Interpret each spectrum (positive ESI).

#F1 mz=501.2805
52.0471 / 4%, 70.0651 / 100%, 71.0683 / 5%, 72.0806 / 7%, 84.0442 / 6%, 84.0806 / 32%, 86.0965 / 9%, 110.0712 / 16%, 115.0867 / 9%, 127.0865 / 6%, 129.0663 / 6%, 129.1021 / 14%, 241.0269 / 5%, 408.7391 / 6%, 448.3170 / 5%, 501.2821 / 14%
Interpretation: Small ions: 129.1021 C6H13N2O+, 115.0867 C5H11N2O+, 110.0712 C5H8N3+, 84.0806 C5H10N+, 70.0651 C4H8N+. Often a marker: 110.0712 (histidine immonium), 84.0806 (lysine or pipecolate immonium), 70.0651 (proline immonium); isomers are possible. RT 3.3 min.

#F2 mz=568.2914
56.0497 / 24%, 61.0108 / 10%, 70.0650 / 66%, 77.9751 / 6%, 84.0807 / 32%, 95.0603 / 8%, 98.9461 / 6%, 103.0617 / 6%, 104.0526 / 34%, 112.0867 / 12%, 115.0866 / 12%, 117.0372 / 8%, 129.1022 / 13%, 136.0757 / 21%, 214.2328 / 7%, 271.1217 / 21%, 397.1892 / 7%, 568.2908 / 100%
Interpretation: Small ions: 136.0757 C8H10NO+, 129.1022 C6H13N2O+, 84.0807 C5H10N+, 70.0650 C4H8N+, 56.0497 C3H6N+. Often a marker: 136.0757 (tyrosine immonium), 84.0807 (lysine or pipecolate immonium), 70.0650 (proline immonium); isomers are possible. RT 3.4 min.

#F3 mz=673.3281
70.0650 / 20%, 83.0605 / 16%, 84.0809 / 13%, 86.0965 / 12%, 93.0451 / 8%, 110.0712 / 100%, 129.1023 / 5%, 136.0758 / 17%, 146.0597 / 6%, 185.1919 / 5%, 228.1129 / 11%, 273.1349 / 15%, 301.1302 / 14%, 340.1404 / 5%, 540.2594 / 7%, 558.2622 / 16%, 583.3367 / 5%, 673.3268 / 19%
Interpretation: Small ions: 136.0758 C8H10NO+, 110.0712 C5H8N3+, 84.0809 C5H10N+, 83.0605 C4H7N2+, 70.0650 C4H8N+. Often a marker: 136.0758 (tyrosine immonium), 110.0712 (histidine immonium), 70.0650 (proline immonium); isomers are possible. RT 3.6 min.

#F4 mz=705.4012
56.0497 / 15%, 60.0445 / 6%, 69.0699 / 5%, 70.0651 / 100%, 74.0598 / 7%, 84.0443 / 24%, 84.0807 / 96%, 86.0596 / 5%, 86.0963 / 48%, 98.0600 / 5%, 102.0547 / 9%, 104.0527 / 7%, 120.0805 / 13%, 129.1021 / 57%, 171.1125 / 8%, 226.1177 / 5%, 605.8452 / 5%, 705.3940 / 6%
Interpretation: Tentative composition C30H54N10NaO8+. This ion alone may not settle the call. RT 3.6 min.

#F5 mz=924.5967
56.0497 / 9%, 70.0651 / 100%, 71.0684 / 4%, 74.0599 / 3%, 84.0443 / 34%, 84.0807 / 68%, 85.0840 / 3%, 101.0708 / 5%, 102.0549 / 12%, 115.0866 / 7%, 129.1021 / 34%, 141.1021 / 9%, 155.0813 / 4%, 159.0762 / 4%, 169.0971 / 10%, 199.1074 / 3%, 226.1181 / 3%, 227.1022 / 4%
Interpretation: Small ions: 129.1021 C6H13N2O+, 102.0549 C4H8NO2+, 84.0807 C5H10N+, 84.0443 C4H6NO+, 70.0651 C4H8N+. Often a marker: 84.0807 (lysine or pipecolate immonium), 84.0443 (glutamate or glutamine fragment), 70.0651 (proline immonium); isomers are possible. RT 3.7 min.

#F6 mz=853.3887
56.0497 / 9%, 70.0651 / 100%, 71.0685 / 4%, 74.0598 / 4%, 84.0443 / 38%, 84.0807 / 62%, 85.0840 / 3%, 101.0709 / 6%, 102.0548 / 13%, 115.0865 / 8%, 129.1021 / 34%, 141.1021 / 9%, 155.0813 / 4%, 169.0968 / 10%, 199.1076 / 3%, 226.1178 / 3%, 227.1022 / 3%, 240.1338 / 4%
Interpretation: Small ions: 129.1021 C6H13N2O+, 102.0548 C4H8NO2+, 84.0807 C5H10N+, 84.0443 C4H6NO+, 70.0651 C4H8N+. Often a marker: 84.0807 (lysine or pipecolate immonium), 84.0443 (glutamate or glutamine fragment), 70.0651 (proline immonium); isomers are possible. RT 3.7 min.

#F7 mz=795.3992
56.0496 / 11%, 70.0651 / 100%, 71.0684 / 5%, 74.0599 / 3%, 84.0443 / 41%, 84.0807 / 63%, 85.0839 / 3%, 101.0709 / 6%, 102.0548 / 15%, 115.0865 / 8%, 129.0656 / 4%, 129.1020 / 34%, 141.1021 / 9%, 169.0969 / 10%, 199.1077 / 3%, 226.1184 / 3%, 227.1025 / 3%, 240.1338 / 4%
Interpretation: Small ions: 129.1020 C6H13N2O+, 102.0548 C4H8NO2+, 84.0807 C5H10N+, 84.0443 C4H6NO+, 70.0651 C4H8N+. Often a marker: 84.0807 (lysine or pipecolate immonium), 84.0443 (glutamate or glutamine fragment), 70.0651 (proline immonium); isomers are possible. RT 3.7 min.

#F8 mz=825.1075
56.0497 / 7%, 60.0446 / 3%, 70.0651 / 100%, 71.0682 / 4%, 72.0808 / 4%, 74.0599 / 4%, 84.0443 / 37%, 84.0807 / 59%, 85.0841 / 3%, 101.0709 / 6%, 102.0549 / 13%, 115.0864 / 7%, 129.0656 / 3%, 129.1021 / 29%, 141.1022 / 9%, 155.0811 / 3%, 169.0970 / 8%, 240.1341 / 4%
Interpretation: Small ions: 129.1021 C6H13N2O+, 102.0549 C4H8NO2+, 84.0807 C5H10N+, 84.0443 C4H6NO+, 70.0651 C4H8N+. Often a marker: 84.0807 (lysine or pipecolate immonium), 84.0443 (glutamate or glutamine fragment), 70.0651 (proline immonium); isomers are possible. RT 3.7 min.

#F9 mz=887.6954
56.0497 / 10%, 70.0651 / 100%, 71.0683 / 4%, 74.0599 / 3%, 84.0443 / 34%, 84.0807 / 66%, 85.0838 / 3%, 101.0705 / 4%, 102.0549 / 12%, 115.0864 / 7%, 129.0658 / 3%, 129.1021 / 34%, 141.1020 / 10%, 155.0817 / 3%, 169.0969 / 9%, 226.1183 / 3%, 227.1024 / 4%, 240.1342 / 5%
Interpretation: Small ions: 129.1021 C6H13N2O+, 102.0549 C4H8NO2+, 84.0807 C5H10N+, 84.0443 C4H6NO+, 70.0651 C4H8N+. Often a marker: 84.0807 (lysine or pipecolate immonium), 84.0443 (glutamate or glutamine fragment), 70.0651 (proline immonium); isomers are possible. RT 3.8 min.

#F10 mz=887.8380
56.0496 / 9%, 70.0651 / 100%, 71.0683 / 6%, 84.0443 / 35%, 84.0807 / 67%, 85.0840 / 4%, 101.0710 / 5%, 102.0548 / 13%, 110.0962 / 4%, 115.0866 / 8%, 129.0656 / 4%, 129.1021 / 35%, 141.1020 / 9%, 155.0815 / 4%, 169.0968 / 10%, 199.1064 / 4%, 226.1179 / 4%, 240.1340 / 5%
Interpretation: Small ions: 129.1021 C6H13N2O+, 102.0548 C4H8NO2+, 84.0807 C5H10N+, 84.0443 C4H6NO+, 70.0651 C4H8N+. Often a marker: 84.0807 (lysine or pipecolate immonium), 84.0443 (glutamate or glutamine fragment), 70.0651 (proline immonium); isomers are possible. RT 3.8 min.

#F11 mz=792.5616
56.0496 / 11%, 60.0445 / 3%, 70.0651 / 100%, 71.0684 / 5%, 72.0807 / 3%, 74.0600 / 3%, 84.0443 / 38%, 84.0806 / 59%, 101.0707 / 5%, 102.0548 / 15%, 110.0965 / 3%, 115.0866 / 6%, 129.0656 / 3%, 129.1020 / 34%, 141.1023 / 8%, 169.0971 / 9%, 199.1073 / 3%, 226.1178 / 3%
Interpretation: Small ions: 129.1020 C6H13N2O+, 102.0548 C4H8NO2+, 84.0806 C5H10N+, 84.0443 C4H6NO+, 70.0651 C4H8N+. Often a marker: 84.0806 (lysine or pipecolate immonium), 84.0443 (glutamate or glutamine fragment), 70.0651 (proline immonium); isomers are possible. RT 3.8 min.

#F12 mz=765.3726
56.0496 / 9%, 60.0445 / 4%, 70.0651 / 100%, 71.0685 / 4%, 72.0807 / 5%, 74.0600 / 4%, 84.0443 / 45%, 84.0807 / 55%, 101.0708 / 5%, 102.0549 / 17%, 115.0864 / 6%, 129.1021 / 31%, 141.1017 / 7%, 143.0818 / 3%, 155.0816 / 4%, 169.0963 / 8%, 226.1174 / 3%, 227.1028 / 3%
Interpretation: Small ions: 129.1021 C6H13N2O+, 102.0549 C4H8NO2+, 84.0807 C5H10N+, 84.0443 C4H6NO+, 70.0651 C4H8N+. Often a marker: 84.0807 (lysine or pipecolate immonium), 84.0443 (glutamate or glutamine fragment), 70.0651 (proline immonium); isomers are possible. RT 3.8 min.

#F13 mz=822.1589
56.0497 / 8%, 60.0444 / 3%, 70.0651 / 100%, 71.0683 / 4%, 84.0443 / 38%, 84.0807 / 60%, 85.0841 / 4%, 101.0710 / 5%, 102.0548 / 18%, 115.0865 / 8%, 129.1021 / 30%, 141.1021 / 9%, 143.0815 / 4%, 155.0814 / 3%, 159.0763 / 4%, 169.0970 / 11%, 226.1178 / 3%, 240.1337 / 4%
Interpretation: Small ions: 129.1021 C6H13N2O+, 102.0548 C4H8NO2+, 84.0807 C5H10N+, 84.0443 C4H6NO+, 70.0651 C4H8N+. Often a marker: 84.0807 (lysine or pipecolate immonium), 84.0443 (glutamate or glutamine fragment), 70.0651 (proline immonium); isomers are possible. RT 3.8 min.

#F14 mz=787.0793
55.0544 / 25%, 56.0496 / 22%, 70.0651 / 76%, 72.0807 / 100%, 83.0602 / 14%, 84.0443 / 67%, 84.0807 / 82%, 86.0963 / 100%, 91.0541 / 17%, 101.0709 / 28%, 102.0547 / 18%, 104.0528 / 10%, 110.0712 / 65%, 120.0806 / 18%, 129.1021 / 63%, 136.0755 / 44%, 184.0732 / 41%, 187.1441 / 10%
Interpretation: Small ions: 86.0963 C5H12N+, 84.0807 C5H10N+, 84.0443 C4H6NO+, 72.0807 C4H10N+, 70.0651 C4H8N+. Often a marker: 84.0807 (lysine or pipecolate immonium), 84.0443 (glutamate or glutamine fragment), 70.0651 (proline immonium); isomers are possible. RT 4.5 min.

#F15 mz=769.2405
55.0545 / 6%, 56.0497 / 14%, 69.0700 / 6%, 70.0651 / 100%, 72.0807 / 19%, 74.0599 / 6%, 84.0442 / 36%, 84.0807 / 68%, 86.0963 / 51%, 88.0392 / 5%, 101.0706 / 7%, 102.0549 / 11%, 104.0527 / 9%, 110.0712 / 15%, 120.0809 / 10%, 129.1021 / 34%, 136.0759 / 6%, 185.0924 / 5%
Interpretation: Small ions: 129.1021 C6H13N2O+, 86.0963 C5H12N+, 84.0807 C5H10N+, 84.0442 C4H6NO+, 70.0651 C4H8N+. Often a marker: 86.0963 (leucine or isoleucine immonium), 84.0807 (lysine or pipecolate immonium), 84.0442 (glutamate or glutamine fragment); isomers are possible. RT 4.5 min.

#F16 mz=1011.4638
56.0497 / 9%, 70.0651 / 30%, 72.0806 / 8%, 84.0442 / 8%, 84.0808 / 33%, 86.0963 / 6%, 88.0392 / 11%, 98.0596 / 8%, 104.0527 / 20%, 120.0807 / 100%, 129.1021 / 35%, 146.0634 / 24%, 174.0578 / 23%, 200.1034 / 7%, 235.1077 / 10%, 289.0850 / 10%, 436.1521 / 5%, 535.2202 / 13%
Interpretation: Small ions: 129.1021 C6H13N2O+, 120.0807 C8H10N+, 88.0392 C3H6NO2+, 84.0808 C5H10N+, 70.0651 C4H8N+. Often a marker: 120.0807 (phenylalanine immonium), 84.0808 (lysine or pipecolate immonium), 70.0651 (proline immonium); isomers are possible. RT 4.6 min.

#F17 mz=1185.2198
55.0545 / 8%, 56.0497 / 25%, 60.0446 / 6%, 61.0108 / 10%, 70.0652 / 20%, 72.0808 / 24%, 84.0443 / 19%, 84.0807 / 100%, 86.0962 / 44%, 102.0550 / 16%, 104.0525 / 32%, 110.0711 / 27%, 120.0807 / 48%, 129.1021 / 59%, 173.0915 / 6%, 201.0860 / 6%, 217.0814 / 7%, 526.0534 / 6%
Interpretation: Small ions: 129.1021 C6H13N2O+, 120.0807 C8H10N+, 110.0711 C5H8N3+, 86.0962 C5H12N+, 84.0807 C5H10N+. Often a marker: 120.0807 (phenylalanine immonium), 110.0711 (histidine immonium), 86.0962 (leucine or isoleucine immonium); isomers are possible. RT 4.7 min.

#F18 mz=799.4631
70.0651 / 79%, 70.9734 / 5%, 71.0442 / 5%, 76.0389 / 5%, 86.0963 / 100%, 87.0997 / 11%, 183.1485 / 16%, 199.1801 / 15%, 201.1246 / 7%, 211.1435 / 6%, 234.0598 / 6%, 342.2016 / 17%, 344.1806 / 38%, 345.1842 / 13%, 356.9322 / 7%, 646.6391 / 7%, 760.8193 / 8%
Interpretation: Small ions: 86.0963 C5H12N+, 70.0651 C4H8N+. Often a marker: 86.0963 (leucine or isoleucine immonium), 70.0651 (proline immonium); isomers are possible. RT 4.7 min.

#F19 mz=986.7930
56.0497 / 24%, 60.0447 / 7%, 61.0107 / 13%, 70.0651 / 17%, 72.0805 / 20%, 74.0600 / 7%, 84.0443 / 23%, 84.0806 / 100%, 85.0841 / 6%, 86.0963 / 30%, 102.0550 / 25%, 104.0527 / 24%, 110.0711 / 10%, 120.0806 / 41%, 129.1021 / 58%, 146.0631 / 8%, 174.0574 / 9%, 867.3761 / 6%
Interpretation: Small ions: 129.1021 C6H13N2O+, 120.0806 C8H10N+, 102.0550 C4H8NO2+, 86.0963 C5H12N+, 84.0806 C5H10N+. Often a marker: 120.0806 (phenylalanine immonium), 86.0963 (leucine or isoleucine immonium), 84.0806 (lysine or pipecolate immonium); isomers are possible. RT 4.7 min.

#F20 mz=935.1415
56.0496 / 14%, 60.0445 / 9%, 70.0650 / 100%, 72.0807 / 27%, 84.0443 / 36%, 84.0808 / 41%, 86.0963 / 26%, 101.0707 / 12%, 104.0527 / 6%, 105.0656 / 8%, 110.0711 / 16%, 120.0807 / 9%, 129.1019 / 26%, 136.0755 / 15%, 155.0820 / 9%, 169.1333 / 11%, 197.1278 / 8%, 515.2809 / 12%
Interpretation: Small ions: 129.1019 C6H13N2O+, 84.0808 C5H10N+, 84.0443 C4H6NO+, 72.0807 C4H10N+, 70.0650 C4H8N+. Often a marker: 84.0808 (lysine or pipecolate immonium), 84.0443 (glutamate or glutamine fragment), 70.0650 (proline immonium); isomers are possible. RT 4.8 min.

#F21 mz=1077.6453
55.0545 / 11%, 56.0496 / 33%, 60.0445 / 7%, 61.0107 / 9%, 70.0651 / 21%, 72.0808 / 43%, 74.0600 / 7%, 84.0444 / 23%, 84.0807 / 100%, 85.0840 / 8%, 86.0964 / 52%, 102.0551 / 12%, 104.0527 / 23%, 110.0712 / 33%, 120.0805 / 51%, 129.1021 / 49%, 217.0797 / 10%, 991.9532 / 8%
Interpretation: Small ions: 129.1021 C6H13N2O+, 120.0805 C8H10N+, 86.0964 C5H12N+, 84.0807 C5H10N+, 72.0808 C4H10N+. Often a marker: 120.0805 (phenylalanine immonium), 86.0964 (leucine or isoleucine immonium), 84.0807 (lysine or pipecolate immonium); isomers are possible. RT 4.8 min.

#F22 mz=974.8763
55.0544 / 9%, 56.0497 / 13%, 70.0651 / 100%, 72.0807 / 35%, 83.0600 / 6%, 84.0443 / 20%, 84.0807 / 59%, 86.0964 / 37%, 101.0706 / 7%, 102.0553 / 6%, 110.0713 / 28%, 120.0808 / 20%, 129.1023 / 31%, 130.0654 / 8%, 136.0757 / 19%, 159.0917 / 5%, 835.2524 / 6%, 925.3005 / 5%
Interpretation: Small ions: 129.1023 C6H13N2O+, 86.0964 C5H12N+, 84.0807 C5H10N+, 72.0807 C4H10N+, 70.0651 C4H8N+. Often a marker: 86.0964 (leucine or isoleucine immonium), 84.0807 (lysine or pipecolate immonium), 70.0651 (proline immonium); isomers are possible. RT 4.8 min.

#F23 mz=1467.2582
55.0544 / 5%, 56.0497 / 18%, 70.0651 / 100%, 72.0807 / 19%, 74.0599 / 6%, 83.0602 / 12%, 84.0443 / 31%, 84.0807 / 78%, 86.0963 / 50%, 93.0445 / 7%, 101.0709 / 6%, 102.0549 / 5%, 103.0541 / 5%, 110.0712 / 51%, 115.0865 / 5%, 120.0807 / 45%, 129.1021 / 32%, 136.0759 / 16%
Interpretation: Small ions: 120.0807 C8H10N+, 110.0712 C5H8N3+, 86.0963 C5H12N+, 84.0807 C5H10N+, 70.0651 C4H8N+. Often a marker: 120.0807 (phenylalanine immonium), 110.0712 (histidine immonium), 86.0963 (leucine or isoleucine immonium); isomers are possible. RT 4.8 min.

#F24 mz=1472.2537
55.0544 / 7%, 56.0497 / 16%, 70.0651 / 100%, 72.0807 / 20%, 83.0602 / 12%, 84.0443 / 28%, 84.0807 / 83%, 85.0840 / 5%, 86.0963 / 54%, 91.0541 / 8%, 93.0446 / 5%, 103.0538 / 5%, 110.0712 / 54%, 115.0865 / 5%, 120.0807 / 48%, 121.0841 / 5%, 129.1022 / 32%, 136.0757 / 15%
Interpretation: Small ions: 120.0807 C8H10N+, 110.0712 C5H8N3+, 86.0963 C5H12N+, 84.0807 C5H10N+, 70.0651 C4H8N+. Often a marker: 120.0807 (phenylalanine immonium), 110.0712 (histidine immonium), 86.0963 (leucine or isoleucine immonium); isomers are possible. RT 4.9 min.

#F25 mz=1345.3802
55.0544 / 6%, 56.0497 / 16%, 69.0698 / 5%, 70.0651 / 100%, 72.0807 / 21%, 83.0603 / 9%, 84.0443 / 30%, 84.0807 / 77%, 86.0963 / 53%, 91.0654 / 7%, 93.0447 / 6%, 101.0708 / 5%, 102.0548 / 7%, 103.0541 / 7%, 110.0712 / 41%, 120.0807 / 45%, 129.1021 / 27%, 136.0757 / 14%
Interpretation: Small ions: 120.0807 C8H10N+, 110.0712 C5H8N3+, 86.0963 C5H12N+, 84.0807 C5H10N+, 70.0651 C4H8N+. Often a marker: 120.0807 (phenylalanine immonium), 110.0712 (histidine immonium), 86.0963 (leucine or isoleucine immonium); isomers are possible. RT 4.9 min.

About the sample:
Sample origin: Mus musculus
Instrument: Q Exactive
Extract: 70% methanol
Material: feces
Genotype: wild type
Project: BAAT knockout mouse metabolome
Keywords: Mouse, bile acid, BAAT
Repository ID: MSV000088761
